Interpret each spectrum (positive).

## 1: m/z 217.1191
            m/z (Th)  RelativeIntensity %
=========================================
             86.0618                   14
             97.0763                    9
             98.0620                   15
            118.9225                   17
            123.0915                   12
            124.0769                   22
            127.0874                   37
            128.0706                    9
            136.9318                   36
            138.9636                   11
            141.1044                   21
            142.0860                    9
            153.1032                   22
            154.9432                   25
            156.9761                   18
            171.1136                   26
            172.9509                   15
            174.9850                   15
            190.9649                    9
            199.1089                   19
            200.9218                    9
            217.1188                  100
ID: Composition C9H17N2O4+; not identified further. A better scan would help confirm this. Retention 0.3 min.

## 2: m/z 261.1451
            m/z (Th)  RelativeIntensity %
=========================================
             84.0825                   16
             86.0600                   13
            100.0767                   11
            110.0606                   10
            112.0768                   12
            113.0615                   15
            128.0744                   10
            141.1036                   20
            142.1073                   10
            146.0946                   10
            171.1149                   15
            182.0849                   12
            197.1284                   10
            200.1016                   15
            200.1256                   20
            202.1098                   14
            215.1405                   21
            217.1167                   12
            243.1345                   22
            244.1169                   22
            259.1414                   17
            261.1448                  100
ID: Composition C11H21N2O5+; not identified further. Retention 0.3 min.

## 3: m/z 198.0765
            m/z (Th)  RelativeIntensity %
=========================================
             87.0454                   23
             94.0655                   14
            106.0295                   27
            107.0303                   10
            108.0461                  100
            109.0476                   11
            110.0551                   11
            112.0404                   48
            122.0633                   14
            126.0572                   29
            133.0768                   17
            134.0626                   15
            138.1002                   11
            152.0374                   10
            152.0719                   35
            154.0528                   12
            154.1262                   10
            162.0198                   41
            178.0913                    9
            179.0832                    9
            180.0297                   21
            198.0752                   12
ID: C9H12NO4+; most likely C9H11NO4 as [M+H]+. No structure assigned. Retention 0.4 min.
Fragment ions: 87.0454: C4H7O2+; 94.0655: C6H8N+; 106.0295: C6H4NO+; 108.0461: C6H6NO+; 112.0404: C5H6NO2+; 152.0719: C8H10NO2+; 198.0752: C9H12NO4+ precursor

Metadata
Sample origin: Ceratotherium simum simum
Instrument: maXis
Study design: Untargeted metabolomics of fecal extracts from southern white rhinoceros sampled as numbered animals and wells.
Extract: methanol
Method: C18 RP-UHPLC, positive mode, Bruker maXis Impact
Material: feces
Title: SD Zoo - TheWilds - Maxis
